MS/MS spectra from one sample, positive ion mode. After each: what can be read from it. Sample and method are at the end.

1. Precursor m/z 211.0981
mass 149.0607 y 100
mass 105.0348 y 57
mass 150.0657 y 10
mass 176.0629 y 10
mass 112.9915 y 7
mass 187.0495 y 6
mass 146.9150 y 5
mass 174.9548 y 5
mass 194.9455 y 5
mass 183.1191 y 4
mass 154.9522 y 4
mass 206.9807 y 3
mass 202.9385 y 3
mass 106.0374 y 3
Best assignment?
[M+H]+ of C11H14O4; best candidate, uncertain: 2-(2-Hydroxyethoxy)ethyl benzoate, O=C(OCCOCCO)c1ccccc1. A better scan would help confirm this. Estimated probability 0.52. tR 3.3 min.
Candidates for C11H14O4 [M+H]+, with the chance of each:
  0.52 2-(2-Hydroxyethoxy)ethyl benzoate, O=C(OCCOCCO)c1ccccc1
  0.48 something else
Fragment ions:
  105.0348 C7H5O+ (loss of C4H10O3)
  149.0607 C9H9O2+ (loss of C2H6O2)

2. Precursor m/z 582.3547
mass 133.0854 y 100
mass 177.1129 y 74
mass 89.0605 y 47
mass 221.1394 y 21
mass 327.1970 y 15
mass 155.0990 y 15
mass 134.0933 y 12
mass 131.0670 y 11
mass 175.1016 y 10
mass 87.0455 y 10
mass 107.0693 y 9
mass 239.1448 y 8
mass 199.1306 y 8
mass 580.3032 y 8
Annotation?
Small ions: 107.0693 C4H11O3+, 89.0605 C4H9O2+, 87.0455 C4H7O2+. Formula: undetermined. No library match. tR 3.6 min.

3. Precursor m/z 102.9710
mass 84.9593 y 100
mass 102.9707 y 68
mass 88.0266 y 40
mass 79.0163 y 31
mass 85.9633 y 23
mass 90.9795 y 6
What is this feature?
Likely inorganic or metal-containing ion. A better scan would help confirm this. Estimated probability 0.77. tR 3.4 min.

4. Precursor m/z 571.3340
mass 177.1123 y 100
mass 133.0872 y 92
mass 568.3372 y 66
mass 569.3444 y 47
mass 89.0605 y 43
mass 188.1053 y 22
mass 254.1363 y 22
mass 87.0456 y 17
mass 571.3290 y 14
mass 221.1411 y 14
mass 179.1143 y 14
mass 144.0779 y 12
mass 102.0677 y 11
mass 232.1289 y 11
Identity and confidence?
Small ions: 89.0605 C4H9O2+, 87.0456 C4H7O2+. Formula: undetermined. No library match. tR 3.6 min.

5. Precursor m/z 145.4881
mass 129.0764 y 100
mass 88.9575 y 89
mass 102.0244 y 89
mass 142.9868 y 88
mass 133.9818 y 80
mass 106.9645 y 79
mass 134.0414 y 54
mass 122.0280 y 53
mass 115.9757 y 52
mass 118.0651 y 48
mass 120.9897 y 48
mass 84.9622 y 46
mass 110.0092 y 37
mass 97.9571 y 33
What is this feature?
Likely inorganic or metal-containing ion. A better scan would help confirm this. Estimated probability 0.73. tR 3.2 min.

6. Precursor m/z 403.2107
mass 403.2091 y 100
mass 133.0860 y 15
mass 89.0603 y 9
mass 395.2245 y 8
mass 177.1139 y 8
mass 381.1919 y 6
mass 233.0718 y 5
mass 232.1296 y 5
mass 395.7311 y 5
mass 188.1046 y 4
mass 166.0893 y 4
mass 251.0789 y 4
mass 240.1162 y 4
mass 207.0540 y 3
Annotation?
Small ions: 89.0603 C4H9O2+. Formula: undetermined. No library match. tR 3.2 min.

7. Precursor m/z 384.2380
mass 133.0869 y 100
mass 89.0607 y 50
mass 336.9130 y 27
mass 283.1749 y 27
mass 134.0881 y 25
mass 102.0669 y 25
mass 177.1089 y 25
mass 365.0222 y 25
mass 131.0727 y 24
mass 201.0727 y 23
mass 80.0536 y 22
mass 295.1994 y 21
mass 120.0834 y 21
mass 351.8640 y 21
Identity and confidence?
Best ion formula, uncertain: C18H35NNaO6+. This ion alone may not settle the call. tR 3.2 min.

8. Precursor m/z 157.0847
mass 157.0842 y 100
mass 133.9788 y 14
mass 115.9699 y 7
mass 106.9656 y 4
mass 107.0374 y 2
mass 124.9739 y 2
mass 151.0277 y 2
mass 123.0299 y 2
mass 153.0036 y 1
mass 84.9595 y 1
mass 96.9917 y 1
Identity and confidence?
Likely inorganic or metal-containing ion. Estimated probability 0.80. tR 3.7 min.

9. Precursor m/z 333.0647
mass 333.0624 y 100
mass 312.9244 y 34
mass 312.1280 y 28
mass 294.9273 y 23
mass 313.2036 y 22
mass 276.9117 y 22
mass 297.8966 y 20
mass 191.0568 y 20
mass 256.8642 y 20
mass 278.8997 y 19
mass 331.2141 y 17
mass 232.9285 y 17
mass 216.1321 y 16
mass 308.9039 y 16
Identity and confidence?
The ion is C12H14N4NaO4S+. This ion alone may not settle the call. Some main peaks are unassigned, so the spectrum may be mixed. tR 3.5 min.

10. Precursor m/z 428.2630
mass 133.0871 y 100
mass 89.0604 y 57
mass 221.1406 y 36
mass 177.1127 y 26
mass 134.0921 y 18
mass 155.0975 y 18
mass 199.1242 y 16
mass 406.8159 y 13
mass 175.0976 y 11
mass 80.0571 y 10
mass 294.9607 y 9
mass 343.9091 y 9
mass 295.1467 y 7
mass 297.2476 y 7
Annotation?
Small ions: 89.0604 C4H9O2+. Formula: undetermined. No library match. tR 3.3 min.

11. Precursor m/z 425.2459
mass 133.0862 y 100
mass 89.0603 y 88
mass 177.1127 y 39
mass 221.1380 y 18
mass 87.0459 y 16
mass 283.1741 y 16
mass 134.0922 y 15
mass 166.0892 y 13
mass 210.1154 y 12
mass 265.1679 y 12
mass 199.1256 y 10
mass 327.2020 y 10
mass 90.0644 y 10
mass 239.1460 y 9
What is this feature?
Small ions: 89.0603 C4H9O2+, 87.0459 C4H7O2+. Formula: undetermined. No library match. tR 3.7 min.

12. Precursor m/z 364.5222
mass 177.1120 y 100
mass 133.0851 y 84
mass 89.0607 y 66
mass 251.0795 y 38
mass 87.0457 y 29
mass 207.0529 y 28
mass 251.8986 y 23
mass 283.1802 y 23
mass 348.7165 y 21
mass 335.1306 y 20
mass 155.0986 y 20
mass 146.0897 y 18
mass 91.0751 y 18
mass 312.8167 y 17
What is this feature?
Small ions: 91.0751 C4H11O2+, 89.0607 C4H9O2+, 87.0457 C4H7O2+. Formula: undetermined. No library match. tR 3.5 min.

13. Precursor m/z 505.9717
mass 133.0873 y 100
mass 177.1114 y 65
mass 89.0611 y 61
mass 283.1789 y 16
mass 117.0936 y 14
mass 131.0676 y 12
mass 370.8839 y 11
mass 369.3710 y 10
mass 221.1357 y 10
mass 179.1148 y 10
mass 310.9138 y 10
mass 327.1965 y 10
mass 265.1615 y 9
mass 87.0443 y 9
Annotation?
Small ions: 89.0611 C4H9O2+, 87.0443 C4H7O2+. Formula: undetermined. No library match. tR 3.8 min.

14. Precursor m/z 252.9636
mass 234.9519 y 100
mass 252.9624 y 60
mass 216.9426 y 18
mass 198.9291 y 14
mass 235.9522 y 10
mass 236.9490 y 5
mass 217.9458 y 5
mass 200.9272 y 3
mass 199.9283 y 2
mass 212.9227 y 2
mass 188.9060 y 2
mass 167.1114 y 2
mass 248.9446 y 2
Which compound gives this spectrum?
Likely inorganic or metal-containing ion. Estimated probability 0.80. tR 3.5 min.

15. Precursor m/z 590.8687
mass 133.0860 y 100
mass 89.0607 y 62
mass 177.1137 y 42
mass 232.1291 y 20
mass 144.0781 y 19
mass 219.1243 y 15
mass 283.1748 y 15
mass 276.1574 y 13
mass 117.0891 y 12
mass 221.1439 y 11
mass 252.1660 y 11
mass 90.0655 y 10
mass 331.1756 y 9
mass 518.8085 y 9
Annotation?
Small ions: 89.0607 C4H9O2+. Formula: undetermined. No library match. tR 3.6 min.

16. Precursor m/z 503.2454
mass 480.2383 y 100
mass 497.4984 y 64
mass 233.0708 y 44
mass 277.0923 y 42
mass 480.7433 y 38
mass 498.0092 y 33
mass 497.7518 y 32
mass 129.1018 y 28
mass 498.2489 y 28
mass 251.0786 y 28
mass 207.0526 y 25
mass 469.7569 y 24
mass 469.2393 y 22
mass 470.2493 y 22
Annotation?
Formula: undetermined. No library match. tR 3.4 min.

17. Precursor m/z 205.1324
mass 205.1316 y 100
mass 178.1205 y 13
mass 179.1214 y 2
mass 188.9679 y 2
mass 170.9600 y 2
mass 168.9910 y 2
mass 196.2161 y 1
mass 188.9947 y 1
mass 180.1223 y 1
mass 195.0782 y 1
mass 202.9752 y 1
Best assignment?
The ion is C10H18N2NaO+. A better scan would help confirm this. Estimated probability 0.93. tR 3.2 min.
Fragment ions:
  178.1205 C9H17NNaO+ (loss of HCN)
  205.1316 precursor

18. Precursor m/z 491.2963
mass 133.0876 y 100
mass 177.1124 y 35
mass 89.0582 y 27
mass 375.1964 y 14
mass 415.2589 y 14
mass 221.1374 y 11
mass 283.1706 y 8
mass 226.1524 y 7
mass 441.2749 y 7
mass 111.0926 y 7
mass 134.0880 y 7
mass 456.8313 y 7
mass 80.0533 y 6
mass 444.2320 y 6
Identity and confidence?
Small ions: 111.0926 C6H11N2+, 89.0582 C4H9O2+. Formula: undetermined. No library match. tR 3.8 min.

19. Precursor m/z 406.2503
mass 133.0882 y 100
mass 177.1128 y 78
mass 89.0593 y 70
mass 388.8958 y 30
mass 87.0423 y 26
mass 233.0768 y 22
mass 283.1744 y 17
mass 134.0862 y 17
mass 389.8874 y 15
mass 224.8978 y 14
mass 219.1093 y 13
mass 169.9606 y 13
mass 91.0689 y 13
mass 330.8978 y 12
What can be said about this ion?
Small ions: 89.0593 C4H9O2+, 87.0423 C4H7O2+. Formula: undetermined. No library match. tR 3.3 min.

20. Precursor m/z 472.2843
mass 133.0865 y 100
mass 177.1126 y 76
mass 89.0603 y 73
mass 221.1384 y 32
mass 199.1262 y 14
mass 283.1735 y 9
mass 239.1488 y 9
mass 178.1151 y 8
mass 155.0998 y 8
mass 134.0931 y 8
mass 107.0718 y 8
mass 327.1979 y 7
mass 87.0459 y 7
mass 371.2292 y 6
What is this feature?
Small ions: 89.0603 C4H9O2+, 87.0459 C4H7O2+. Candidate ion formulas, none certain: C23H42N3O5S+, score 0.16. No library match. tR 3.4 min.

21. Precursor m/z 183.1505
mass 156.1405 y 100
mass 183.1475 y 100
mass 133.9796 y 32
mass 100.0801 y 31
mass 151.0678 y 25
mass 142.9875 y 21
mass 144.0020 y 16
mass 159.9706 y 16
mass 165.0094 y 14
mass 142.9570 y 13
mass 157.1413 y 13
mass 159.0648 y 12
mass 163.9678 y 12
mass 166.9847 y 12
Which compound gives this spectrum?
The ion is C10H19N2O+. A better scan would help confirm this. Some main peaks are unassigned, so the spectrum may be mixed. tR 3.3 min.

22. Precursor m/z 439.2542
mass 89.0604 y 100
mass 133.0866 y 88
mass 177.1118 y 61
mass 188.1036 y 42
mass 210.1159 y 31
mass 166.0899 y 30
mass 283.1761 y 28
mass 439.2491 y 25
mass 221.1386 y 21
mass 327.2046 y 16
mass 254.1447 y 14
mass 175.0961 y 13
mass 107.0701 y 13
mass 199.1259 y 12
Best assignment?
Small ions: 107.0701 C4H11O3+, 89.0604 C4H9O2+. Formula: undetermined. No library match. tR 3.3 min.

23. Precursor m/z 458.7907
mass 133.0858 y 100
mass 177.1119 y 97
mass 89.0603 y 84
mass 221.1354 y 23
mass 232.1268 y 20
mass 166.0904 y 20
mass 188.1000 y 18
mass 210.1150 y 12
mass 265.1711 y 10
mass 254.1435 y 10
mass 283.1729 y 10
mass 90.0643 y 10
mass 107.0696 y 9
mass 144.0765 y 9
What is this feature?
Small ions: 107.0696 C4H11O3+, 89.0603 C4H9O2+. Formula: undetermined. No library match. tR 3.4 min.

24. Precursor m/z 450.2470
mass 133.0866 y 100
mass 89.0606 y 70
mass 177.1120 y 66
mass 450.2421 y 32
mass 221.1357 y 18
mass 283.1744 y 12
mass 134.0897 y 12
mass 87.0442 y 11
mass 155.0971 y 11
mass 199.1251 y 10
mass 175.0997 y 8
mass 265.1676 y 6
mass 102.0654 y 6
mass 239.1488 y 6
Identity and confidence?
Small ions: 89.0606 C4H9O2+, 87.0442 C4H7O2+. Formula: undetermined. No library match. tR 3.3 min.

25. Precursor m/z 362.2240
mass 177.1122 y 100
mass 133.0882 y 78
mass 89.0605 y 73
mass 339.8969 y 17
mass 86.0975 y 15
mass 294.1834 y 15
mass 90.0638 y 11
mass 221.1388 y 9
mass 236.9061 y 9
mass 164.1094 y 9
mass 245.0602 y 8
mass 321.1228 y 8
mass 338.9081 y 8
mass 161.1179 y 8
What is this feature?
Small ions: 89.0605 C4H9O2+, 86.0975 C5H12N+. Formula: undetermined. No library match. tR 3.2 min.

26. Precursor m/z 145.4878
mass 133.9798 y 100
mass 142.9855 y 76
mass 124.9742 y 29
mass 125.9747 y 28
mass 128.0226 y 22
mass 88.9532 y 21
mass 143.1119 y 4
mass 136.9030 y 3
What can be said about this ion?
Likely inorganic or metal-containing ion. Estimated probability 0.80. tR 4.0 min.

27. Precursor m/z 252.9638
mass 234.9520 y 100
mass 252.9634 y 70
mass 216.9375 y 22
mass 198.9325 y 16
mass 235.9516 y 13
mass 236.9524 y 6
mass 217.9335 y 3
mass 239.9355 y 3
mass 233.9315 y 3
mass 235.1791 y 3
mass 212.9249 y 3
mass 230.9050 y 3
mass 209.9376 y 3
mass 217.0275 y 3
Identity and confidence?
Likely inorganic or metal-containing ion. Estimated probability 0.80. tR 3.9 min.

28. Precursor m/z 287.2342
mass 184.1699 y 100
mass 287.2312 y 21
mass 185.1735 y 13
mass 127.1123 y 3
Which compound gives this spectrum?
Likely carboxymethyl-dimethyl-[3-(octanoylamino)propyl]azanium, CCCCCCCC(=O)NCCC[N+](C)(C)CC(=O)[O-] (C15H30N2O3, [M+H]+). Estimated probability 0.82. tR 3.3 min.
Candidates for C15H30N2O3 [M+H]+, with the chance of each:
  0.82 carboxymethyl-dimethyl-[3-(octanoylamino)propyl]azanium, CCCCCCCC(=O)NCCC[N+](C)(C)CC(=O)[O-]
  0.18 something else
Fragment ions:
  184.1699 C11H22NO+ from *CCCNC(=O)CCCCCCC
  287.2312 precursor

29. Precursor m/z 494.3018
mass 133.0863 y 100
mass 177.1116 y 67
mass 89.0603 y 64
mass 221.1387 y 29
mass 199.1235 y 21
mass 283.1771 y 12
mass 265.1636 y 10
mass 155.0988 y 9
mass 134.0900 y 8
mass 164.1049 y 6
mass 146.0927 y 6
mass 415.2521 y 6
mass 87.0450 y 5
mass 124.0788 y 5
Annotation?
Small ions: 89.0603 C4H9O2+, 87.0450 C4H7O2+. Formula: undetermined. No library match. tR 3.4 min.

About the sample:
Species: Homo sapiens
Acquired on: maXis
Material: facial skin swab
Clinical group: healthy
Extract: ethanol-water 1:1
Method: C18 reverse phase, ESI positive, maXis
Dataset: Shiseido skin samples
